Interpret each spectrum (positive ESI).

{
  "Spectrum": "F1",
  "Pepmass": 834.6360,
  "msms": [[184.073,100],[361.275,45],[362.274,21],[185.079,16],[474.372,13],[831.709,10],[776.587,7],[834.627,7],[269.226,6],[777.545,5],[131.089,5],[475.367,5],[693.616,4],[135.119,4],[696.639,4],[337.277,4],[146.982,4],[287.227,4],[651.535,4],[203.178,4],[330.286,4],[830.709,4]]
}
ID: Ion formula probably C49H89NO7P+. tR 574 s.

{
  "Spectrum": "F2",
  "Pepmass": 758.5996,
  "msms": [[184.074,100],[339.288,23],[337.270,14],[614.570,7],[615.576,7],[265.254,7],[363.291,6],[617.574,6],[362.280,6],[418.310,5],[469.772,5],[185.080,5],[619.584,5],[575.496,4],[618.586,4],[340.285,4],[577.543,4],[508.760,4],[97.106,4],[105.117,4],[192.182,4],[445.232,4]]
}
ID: Ion formula probably C43H85NO7P+. A better scan would help confirm this. (p = 0.72). tR 443 s.

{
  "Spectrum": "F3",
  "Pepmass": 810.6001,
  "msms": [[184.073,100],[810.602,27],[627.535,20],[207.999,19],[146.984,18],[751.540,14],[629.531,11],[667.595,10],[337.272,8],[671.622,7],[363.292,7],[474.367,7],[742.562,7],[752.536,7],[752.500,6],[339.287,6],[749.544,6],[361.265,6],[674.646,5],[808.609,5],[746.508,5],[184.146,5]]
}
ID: Likely formula C46H84NO8P ([M+H]+, ion C46H85NO8P+). Likely class: Glycerophospholipids. (p = 0.77). tR 661 s.

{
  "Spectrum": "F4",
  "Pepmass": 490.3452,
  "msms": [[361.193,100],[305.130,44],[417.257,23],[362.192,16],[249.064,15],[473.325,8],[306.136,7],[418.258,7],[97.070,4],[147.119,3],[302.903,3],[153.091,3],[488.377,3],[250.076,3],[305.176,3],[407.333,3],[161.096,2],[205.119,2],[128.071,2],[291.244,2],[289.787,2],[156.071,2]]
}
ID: Ion formula probably C29H49NO3P+. (p = 0.52). tR 584 s.
Candidates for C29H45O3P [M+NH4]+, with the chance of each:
CC(C)(C)c1ccc(OP(C)(=O)Oc2ccc(C(C)(C)C)cc2C(C)(C)C)c(C(C)(C)C)c1 (24%)
bis(2,4-ditert-butylphenyl) methyl phosphite, COP(Oc1ccc(C(C)(C)C)cc1C(C)(C)C)Oc1ccc(C(C)(C)C)cc1C(C)(C)C (7%)
not listed (69%)

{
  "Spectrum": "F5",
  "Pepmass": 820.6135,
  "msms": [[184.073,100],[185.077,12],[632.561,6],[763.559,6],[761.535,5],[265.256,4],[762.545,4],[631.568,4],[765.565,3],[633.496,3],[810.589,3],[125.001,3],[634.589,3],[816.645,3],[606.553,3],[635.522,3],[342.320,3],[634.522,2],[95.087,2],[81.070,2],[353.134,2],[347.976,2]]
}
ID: Likely formula C48H86NO7P ([M+H]+, ion C48H87NO7P+). Likely class: Glycerophospholipids. A better scan would help confirm this. (p = 0.76). tR 536 s.

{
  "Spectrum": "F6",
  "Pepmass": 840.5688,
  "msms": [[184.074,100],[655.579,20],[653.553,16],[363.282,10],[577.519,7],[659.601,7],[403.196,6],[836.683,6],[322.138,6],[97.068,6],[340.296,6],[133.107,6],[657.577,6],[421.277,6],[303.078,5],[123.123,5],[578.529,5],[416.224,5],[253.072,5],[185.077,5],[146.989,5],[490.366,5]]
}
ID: Ion formula probably C46H83NO10P+. (p = 0.57). tR 497 s.

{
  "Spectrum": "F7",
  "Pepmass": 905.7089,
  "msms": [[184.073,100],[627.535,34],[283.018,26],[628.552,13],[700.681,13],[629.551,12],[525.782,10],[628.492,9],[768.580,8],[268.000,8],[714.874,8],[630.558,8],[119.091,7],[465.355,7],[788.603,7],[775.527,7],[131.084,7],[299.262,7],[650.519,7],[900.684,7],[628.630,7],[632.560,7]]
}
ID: Ion formula probably C53H98N2O7P+. (p = 0.54). tR 532 s.

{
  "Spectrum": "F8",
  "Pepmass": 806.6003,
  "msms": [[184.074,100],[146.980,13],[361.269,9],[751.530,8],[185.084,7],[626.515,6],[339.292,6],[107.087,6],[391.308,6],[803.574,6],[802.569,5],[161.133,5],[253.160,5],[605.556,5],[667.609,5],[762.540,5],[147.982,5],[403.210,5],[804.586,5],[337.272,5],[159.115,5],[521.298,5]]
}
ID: Ion formula probably C47H85NO7P+. A better scan would help confirm this. (p = 0.72). tR 626 s.

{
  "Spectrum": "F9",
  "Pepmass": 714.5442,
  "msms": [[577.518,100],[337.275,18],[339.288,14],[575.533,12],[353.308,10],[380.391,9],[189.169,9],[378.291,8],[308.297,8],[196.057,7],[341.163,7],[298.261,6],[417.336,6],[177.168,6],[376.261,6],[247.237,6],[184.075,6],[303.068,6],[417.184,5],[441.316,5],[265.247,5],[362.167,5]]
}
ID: Probably PE 35:1, C40H78NO8P, as [M+H-H2O]+. (p = 0.74). tR 485 s.

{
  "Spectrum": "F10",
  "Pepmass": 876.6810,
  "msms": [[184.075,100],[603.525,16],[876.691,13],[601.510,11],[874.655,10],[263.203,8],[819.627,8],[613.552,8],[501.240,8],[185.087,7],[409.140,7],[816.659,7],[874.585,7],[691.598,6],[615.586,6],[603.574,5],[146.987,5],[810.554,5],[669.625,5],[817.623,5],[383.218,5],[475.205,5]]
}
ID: A weak lead: PC O-44:6, C52H94NO7P, [M+H]+. (p = 0.57). tR 485 s.

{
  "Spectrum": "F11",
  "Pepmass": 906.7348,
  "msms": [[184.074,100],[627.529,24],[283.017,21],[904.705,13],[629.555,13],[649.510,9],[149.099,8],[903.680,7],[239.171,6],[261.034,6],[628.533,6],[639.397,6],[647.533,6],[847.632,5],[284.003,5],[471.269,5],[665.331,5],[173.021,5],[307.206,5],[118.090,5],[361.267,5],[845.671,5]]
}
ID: Likely formula C54H100NO7P ([M+H]+, ion C54H101NO7P+). Likely class: Glycerophospholipids. A better scan would help confirm this. (p = 0.87). tR 534 s.

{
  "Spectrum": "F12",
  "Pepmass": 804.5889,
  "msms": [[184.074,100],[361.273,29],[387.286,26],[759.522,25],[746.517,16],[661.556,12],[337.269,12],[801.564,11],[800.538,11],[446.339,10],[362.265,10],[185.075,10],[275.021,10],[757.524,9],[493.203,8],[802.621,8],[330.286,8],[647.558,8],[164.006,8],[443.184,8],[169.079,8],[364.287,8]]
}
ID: Ion formula probably C45H84NNaO7P+. Another ion of the same compound would help confirm this. (p = 0.59). tR 665 s.

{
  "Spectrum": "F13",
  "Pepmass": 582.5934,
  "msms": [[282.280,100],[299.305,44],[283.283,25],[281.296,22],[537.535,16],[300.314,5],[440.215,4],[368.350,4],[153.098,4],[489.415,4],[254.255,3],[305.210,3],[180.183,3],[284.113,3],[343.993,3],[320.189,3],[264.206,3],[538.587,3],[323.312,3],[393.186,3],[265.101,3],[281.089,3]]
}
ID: Neutral losses: C2H7N to 537.535. [M+NH4]+ of C36H72N2O2; a weak lead is N-[2-(hexadecanoylamino)ethyl]octadecanamide, CCCCCCCCCCCCCCCCCC(=O)NCCNC(=O)CCCCCCCCCCCCCCC or something close to it. (p = 0.69). tR 609 s.
Candidates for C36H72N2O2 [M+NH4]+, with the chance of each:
N-[2-(hexadecanoylamino)ethyl]octadecanamide, CCCCCCCCCCCCCCCCCC(=O)NCCNC(=O)CCCCCCCCCCCCCCC (69%)
not listed (31%)

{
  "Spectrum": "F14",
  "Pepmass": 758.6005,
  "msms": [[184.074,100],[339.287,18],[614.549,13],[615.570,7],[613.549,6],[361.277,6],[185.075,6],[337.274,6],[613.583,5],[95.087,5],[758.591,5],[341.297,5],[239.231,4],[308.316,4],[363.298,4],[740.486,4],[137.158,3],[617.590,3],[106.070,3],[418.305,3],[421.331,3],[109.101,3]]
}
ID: Ion formula probably C43H85NO7P+. (p = 0.59). tR 641 s.

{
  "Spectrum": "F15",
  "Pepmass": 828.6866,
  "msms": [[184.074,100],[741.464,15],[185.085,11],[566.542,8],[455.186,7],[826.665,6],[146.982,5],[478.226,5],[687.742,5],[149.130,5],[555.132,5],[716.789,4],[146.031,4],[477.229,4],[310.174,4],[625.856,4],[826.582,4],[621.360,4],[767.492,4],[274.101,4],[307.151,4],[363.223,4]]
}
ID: Likely formula C48H94NO7P ([M+H]+, ion C48H95NO7P+). A better scan would help confirm this. (p = 0.74). tR 446 s.

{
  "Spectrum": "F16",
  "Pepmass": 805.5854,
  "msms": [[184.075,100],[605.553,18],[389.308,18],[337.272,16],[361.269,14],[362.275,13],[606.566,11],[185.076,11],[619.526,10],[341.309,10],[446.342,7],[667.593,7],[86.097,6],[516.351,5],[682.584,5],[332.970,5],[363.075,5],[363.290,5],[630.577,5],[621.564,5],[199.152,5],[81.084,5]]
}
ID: A weak lead: SM 41:7;O3, C46H81N2O7P, [M+H]+. (p = 0.57). tR 475 s.

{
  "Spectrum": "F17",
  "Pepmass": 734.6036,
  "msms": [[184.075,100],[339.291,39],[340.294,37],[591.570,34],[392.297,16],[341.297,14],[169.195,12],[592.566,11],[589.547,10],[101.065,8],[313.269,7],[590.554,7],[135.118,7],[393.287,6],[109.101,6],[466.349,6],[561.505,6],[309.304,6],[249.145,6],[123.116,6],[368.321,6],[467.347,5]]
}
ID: A weak lead: PC O-33:0, C41H84NO7P, [M+H]+. (p = 0.57). tR 487 s.

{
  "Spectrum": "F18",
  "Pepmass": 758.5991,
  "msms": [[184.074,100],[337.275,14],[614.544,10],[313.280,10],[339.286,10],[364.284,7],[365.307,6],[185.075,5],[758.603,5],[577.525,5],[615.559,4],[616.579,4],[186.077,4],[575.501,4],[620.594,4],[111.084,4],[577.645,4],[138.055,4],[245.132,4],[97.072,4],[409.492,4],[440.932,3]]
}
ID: Ion formula probably C43H85NO7P+. tR 466 s.

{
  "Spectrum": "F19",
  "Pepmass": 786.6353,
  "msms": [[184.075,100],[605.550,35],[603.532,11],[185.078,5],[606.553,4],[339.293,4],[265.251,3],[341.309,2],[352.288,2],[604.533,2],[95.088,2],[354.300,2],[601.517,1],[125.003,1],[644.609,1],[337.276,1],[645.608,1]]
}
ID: Ion formula probably C45H89NO7P+. (p = 0.58). tR 454 s.

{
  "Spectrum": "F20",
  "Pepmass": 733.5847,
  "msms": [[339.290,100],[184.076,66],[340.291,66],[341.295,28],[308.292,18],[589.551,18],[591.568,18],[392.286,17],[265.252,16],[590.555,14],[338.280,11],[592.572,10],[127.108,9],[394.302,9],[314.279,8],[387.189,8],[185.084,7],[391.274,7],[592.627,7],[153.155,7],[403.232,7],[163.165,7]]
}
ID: Ion formula probably C40H82N2O7P+. (p = 0.74). tR 456 s.

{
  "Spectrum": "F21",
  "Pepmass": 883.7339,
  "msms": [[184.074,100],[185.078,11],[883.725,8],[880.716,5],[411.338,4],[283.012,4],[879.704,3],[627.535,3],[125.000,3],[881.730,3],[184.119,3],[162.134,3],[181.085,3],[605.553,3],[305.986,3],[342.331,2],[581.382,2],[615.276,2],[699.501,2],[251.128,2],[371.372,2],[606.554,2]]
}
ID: A weak lead: PC O-44:3, C52H100NO7P, [M+H]+. What was isolated is the M+1 isotope of that ion. (p = 0.54). tR 584 s.

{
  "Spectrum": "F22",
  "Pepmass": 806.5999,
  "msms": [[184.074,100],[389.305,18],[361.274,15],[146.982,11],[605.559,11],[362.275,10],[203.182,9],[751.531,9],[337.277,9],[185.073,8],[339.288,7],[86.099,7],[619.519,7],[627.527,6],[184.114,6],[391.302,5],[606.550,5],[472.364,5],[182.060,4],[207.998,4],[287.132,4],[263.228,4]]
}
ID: Ion formula probably C47H85NO7P+. A better scan would help confirm this. (p = 0.53). tR 525 s.

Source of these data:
Source: Homo sapiens
Instrument: maXis
Run details: blank or medium control
Clinical group: cystic fibrosis
Extract: ethyl acetate and methanol
Method: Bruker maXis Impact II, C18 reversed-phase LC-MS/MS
Material: sputum
Dataset: Longitudinal CF Sputum Samples
Keywords: Cystic Fibrosis
Accession: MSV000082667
